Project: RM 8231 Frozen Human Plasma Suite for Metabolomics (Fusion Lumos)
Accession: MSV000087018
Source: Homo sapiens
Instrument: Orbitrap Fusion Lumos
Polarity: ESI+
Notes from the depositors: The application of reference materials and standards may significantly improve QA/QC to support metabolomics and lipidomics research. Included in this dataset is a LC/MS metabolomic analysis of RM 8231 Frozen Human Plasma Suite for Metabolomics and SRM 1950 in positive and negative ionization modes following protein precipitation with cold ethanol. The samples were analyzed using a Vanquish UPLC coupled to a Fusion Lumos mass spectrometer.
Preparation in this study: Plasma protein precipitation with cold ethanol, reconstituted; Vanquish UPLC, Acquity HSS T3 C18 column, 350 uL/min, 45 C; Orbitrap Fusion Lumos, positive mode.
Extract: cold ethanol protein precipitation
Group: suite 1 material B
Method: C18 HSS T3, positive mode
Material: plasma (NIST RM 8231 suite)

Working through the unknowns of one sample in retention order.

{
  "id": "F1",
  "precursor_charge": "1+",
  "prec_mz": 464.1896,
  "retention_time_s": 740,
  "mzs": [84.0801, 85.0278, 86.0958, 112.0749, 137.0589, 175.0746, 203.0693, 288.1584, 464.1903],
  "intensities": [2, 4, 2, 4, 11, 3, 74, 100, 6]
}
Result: The ion is C23H30NO9+.

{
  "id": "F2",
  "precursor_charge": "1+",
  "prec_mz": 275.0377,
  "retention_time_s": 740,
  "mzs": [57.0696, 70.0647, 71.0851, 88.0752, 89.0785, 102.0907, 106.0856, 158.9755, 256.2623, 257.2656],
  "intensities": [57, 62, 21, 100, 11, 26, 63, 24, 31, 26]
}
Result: Ranked ion formulas (unconfirmed): C10H16BrN2O2+ (61% of fragment height). Low-mass fragments fit 71.0851 C5H11+, 70.0647 C4H8N+, 57.0696 C4H9+. Possible markers: 70.0647 (proline immonium).

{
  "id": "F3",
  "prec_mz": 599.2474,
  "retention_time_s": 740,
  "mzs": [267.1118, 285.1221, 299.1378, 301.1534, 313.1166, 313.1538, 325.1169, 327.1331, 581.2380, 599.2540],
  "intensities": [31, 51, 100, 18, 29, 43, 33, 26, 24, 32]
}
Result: C33H35N4O7+; most likely C33H34N4O7 as [M+H]+. No structure assigned. Likely class: Tetrapyrroles and derivatives.
Peaks: 267.1118 = C16H15N2O2+; 285.1221 = C16H17N2O3+; 299.1378 = C17H19N2O3+; 301.1534 = C17H21N2O3+; 313.1166 = C17H17N2O4+; 325.1169 = C18H17N2O4+; 327.1331 = C21H17N3O+•

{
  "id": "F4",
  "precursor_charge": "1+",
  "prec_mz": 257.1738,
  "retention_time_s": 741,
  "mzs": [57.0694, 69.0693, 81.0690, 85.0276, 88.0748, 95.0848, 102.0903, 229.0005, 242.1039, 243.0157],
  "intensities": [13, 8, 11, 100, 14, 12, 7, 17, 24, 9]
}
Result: Tentative composition C14H25O4+. The call may need more than this one scan.
Peaks: 57.0694 = C4H9+; 69.0693 = C5H9+; 81.0690 = C6H9+; 85.0276 = C4H5O2+; 95.0848 = C7H11+

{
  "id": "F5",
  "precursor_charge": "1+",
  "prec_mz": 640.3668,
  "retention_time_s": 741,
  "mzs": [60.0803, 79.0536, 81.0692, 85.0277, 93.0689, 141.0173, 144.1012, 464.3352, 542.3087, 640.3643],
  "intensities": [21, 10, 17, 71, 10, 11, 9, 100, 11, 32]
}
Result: C33H54NO11+; most likely C33H53NO11 as [M+H]+. No structure assigned.
Peaks: 60.0803 = C3H10N+; 79.0536 = C6H7+; 81.0692 = C6H9+; 85.0277 = C4H5O2+; 93.0689 = C7H9+; 141.0173 = C6H5O4+; 144.1012 = C7H14NO2+; 464.3352 = C27H46NO5+; 542.3087 = C31H44NO7+ loss of C2H10O4; 640.3643 = C33H54NO11+ precursor
Possible structures for C33H53NO11 [M+H]+ (probability): 14% C[N+](C)(C)CC(CC(=O)[O-])OC(=O)CCCC=CCC=CCC=CCC=CCCCCCOC1OC(C(=O)O)C(O)C(O)C1O (in silico); 86% none of these

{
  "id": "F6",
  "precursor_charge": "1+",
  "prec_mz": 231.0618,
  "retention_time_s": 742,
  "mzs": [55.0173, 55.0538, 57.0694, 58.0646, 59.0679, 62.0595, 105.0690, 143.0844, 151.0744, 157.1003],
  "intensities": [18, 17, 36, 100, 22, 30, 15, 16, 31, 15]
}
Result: Tentative composition C11H12NaO4+.

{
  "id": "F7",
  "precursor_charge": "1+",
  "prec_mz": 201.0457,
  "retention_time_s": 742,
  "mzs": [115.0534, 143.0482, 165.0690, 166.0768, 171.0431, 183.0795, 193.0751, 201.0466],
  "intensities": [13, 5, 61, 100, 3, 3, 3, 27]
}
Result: [M+H-H2O]+ of C13H11ClO; best candidate, uncertain: 4-Chlorobenzhydrol, OC(c1ccccc1)c1ccc(Cl)cc1. Likely class: Benzene and substituted derivatives.
Peaks: 115.0534 = C9H7+ loss of C4H3Cl; 165.0690 = C13H9+ loss of HCl; 166.0768 = C13H10+•; 201.0466 = C13H10Cl+ precursor
Possible structures for C13H11ClO [M+H-H2O]+ (probability): 55% 4-Chlorobenzhydrol, OC(c1ccccc1)c1ccc(Cl)cc1; 45% none of these

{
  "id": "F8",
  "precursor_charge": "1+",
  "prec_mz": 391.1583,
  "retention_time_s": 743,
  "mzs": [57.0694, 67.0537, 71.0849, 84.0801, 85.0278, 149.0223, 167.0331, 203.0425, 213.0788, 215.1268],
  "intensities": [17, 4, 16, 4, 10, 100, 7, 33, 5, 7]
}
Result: Low-mass fragments fit 85.0278 C4H5O2+, 71.0849 C5H11+, 57.0694 C4H9+.

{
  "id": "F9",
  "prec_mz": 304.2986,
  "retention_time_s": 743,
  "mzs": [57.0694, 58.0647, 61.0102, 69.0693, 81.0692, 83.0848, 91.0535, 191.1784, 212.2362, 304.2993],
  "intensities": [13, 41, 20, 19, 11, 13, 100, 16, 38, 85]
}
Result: The ion is C21H38N+. A better scan would help confirm this.
Peaks: 57.0694 = C4H9+; 58.0647 = C3H8N+; 69.0693 = C5H9+; 81.0692 = C6H9+; 83.0848 = C6H11+; 91.0535 = C7H7+; 191.1784 = C14H23+; 212.2362 = C14H30N+ loss of C7H8; 304.2993 = C21H38N+ precursor

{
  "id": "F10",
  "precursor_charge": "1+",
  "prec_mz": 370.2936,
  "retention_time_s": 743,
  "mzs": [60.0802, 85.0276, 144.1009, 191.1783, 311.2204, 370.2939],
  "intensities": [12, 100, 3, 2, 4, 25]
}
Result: C21H40NO4+; most likely C21H40NO4 as [M]+. No structure assigned.
Peaks: 60.0802 = C3H10N+; 85.0276 = C4H5O2+; 311.2204 = C18H31O4+ loss of C3H9N; 370.2939 = C21H40NO4+ precursor

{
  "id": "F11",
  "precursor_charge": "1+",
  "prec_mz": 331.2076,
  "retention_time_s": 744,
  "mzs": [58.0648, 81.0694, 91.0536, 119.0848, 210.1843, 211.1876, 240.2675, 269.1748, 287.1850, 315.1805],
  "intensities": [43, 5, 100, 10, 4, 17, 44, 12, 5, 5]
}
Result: The ion is C15H32NaO6+. Another ion of the same compound would help confirm this.

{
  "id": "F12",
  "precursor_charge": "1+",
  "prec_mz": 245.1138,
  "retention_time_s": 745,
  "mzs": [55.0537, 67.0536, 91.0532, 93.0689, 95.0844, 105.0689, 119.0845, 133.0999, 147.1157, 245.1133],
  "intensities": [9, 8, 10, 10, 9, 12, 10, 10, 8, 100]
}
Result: C13H18NaO3+; most likely C13H18O3 as [M+Na]+. No structure assigned.
Peaks: 55.0537 = C4H7+; 67.0536 = C5H7+; 91.0532 = C7H7+; 93.0689 = C7H9+; 95.0844 = C7H11+; 105.0689 = C8H9+; 119.0845 = C9H11+; 133.0999 = C10H13+; 147.1157 = C11H15+ loss of C2H3NaO3; 245.1133 = C13H18NaO3+ precursor
Possible structures for C13H18O3 [M+Na]+ (probability): 11% 2-Hydroxyibuprofen, CC(C(=O)O)c1ccc(CC(C)(C)O)cc1; 5% CC(C)=CC1(C)C2OC(=O)C1(C)C(=O)C2C; 4% Annuionone B, CC(=O)C=CC1C2(C)COC1(C)CC(=O)C2; 80% none of these

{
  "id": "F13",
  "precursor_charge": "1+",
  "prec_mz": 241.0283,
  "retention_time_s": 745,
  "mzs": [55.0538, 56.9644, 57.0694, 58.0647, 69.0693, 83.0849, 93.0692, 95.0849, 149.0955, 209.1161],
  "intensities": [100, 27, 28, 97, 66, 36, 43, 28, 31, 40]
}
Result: The ion is C12H10NaO2S+. Another ion of the same compound would help confirm this.

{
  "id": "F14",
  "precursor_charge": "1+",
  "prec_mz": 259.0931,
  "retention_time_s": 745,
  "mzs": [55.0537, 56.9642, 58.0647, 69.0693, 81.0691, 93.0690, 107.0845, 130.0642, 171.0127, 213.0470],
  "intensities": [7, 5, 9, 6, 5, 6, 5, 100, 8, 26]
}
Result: Tentative composition C13H16NaO4+. A better scan would help confirm this.

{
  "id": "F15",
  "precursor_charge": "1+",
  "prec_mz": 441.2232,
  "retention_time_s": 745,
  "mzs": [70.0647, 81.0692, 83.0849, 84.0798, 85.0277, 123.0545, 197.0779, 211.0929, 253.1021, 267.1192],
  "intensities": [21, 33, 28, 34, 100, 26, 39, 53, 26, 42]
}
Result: Ranked ion formulas (unconfirmed): C22H29N6O4+ (92% of fragment height). Low-mass fragments fit 123.0545 C6H7N2O+, 85.0277 C4H5O2+, 84.0798 C5H10N+, 83.0849 C6H11+, 81.0692 C6H9+, 70.0647 C4H8N+. Possible markers: 84.0798 (lysine or pipecolate immonium), 70.0647 (proline immonium).

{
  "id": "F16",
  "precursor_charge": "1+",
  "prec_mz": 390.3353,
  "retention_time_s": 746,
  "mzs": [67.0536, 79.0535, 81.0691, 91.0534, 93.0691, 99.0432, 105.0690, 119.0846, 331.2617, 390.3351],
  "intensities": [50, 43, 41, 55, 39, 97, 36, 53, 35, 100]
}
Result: Probably FA 20:4 ester of choline, C25H44NO2, as [M]+.
Peaks: 67.0536 = C5H7+; 79.0535 = C6H7+; 81.0691 = C6H9+; 91.0534 = C7H7+; 93.0691 = C7H9+; 99.0432 = C5H7O2+; 105.0690 = C8H9+; 119.0846 = C9H11+; 331.2617 = C22H35O2+ loss of C3H9N; 390.3351 = C25H44NO2+ precursor

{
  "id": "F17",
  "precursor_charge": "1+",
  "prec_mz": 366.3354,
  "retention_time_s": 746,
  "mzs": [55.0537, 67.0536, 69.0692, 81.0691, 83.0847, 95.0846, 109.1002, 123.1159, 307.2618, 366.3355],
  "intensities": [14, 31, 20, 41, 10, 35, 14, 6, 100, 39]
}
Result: Tentatively the lipid FA 18:2 ester of choline (C23H44NO2, [M]+).
Peaks: 55.0537 = C4H7+; 67.0536 = C5H7+; 69.0692 = C5H9+; 81.0691 = C6H9+; 83.0847 = C6H11+; 95.0846 = C7H11+; 109.1002 = C8H13+; 123.1159 = C9H15+; 307.2618 = C20H35O2+ loss of C3H9N; 366.3355 = C23H44NO2+ precursor

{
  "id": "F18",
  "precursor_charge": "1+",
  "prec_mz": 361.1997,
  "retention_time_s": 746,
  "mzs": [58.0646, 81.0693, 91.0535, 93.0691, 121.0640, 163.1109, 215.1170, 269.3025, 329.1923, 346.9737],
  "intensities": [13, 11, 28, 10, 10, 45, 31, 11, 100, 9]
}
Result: Low-mass fragments fit 163.1109 C11H15O+, 121.0640 C8H9O+, 93.0691 C7H9+, 91.0535 C7H7+, 81.0693 C6H9+, 58.0646 C3H8N+. Possible markers: 91.0535 (benzyl or tropylium).

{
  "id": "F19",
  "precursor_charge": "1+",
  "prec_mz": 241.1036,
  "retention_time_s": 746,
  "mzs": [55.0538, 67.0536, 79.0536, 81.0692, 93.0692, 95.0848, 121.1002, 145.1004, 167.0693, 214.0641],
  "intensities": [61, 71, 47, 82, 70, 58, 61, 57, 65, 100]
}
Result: Low-mass fragments fit 167.0693 C9H11O3+, 95.0848 C7H11+, 81.0692 C6H9+, 79.0536 C6H7+, 67.0536 C5H7+, 55.0538 C4H7+.

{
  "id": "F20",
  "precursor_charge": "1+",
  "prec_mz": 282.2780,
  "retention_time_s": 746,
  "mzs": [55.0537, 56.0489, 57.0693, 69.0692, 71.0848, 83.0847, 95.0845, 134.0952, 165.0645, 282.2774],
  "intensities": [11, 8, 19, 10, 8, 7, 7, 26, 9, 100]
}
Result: The ion is C18H36NO+.
Peaks: 55.0537 = C4H7+; 56.0489 = C3H6N+; 57.0693 = C4H9+; 69.0692 = C5H9+; 71.0848 = C5H11+; 83.0847 = C6H11+; 95.0845 = C7H11+; 282.2774 = C18H36NO+ precursor

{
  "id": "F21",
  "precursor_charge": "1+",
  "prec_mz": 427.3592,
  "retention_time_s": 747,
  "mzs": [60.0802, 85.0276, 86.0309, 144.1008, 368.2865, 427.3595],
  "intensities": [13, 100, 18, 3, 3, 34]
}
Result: The ion is C25H48NO4+. What was isolated is the M+1 isotope of that ion.

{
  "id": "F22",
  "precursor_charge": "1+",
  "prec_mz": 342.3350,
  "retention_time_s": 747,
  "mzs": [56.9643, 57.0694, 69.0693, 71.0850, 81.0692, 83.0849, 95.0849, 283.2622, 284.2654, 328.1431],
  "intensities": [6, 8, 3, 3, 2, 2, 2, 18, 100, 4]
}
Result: The ion is C21H44NO2+. Some main peaks are unassigned, so the spectrum may be mixed.

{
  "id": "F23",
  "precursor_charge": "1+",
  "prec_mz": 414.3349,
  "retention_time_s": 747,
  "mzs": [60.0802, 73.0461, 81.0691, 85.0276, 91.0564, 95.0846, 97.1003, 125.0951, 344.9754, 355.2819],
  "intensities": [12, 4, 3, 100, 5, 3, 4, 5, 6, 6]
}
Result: Ranked ion formulas (unconfirmed): C27H44NO2+ (77% of fragment height). Top candidate: [M+H]+ of C27H43NO2. If C27H44NO2+: peaks explained: 125.0951 C8H13O+, 97.1003 C7H13+, 85.0276 C4H5O2+, 60.0802 C3H10N+.

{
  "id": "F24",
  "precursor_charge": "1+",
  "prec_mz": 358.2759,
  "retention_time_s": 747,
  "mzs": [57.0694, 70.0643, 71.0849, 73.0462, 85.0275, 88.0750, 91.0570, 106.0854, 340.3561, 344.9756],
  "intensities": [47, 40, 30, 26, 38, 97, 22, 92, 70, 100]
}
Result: Low-mass fragments fit 106.0854 C4H12NO2+, 88.0750 C4H10NO+, 85.0275 C4H5O2+, 71.0849 C5H11+, 70.0643 C4H8N+, 57.0694 C4H9+. Possible markers: 70.0643 (proline immonium).

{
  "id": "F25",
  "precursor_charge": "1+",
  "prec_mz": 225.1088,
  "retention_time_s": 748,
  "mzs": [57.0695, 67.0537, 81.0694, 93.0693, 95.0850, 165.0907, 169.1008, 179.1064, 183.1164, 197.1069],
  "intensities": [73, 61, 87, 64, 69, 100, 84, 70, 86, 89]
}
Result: Low-mass fragments fit 95.0850 C7H11+, 81.0694 C6H9+, 67.0537 C5H7+, 57.0695 C4H9+.

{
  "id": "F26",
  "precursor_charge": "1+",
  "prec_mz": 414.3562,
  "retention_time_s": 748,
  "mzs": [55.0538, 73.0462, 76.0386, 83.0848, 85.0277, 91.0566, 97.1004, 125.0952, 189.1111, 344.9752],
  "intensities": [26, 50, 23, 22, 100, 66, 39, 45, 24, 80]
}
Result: Low-mass fragments fit 125.0952 C8H13O+, 97.1004 C7H13+, 85.0277 C4H5O2+, 83.0848 C6H11+, 76.0386 C2H6NO2+, 55.0538 C4H7+.

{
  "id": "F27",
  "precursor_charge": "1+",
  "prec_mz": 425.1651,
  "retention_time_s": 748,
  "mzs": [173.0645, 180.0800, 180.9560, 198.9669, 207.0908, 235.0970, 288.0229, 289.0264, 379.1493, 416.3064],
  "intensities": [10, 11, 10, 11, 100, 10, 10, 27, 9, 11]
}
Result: Unassigned.

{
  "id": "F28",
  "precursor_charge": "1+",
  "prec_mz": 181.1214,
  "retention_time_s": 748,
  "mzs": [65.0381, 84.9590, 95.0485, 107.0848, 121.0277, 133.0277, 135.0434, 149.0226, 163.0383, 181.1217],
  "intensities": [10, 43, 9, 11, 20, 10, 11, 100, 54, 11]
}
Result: The ion is C11H17O2+. A better scan would help confirm this. Some main peaks are unassigned, so the spectrum may be mixed.

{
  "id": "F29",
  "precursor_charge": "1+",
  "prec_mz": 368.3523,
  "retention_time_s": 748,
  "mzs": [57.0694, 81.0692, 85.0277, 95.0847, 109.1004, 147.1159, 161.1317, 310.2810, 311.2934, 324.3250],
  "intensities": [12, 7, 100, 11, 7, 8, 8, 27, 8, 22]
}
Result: Low-mass fragments fit 161.1317 C12H17+, 147.1159 C11H15+, 109.1004 C8H13+, 95.0847 C7H11+, 85.0277 C4H5O2+, 81.0692 C6H9+, 57.0694 C4H9+.

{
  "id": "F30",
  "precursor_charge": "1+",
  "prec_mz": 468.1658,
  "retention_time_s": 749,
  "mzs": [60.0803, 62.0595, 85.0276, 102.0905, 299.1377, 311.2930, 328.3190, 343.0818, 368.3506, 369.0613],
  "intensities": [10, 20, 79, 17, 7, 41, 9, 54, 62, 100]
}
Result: C21H27N5NaO4S+; most likely C21H27N5O4S as [M+Na]+. No structure assigned. A better scan would help confirm this.
Peaks: 60.0803 = C3H10N+; 62.0595 = C2H8NO+; 85.0276 = C4H5O2+; 102.0905 = C5H12NO+; 343.0818 = C14H16N4NaO3S+; 369.0613 = C15H14N4NaO4S+ loss of C6H13N
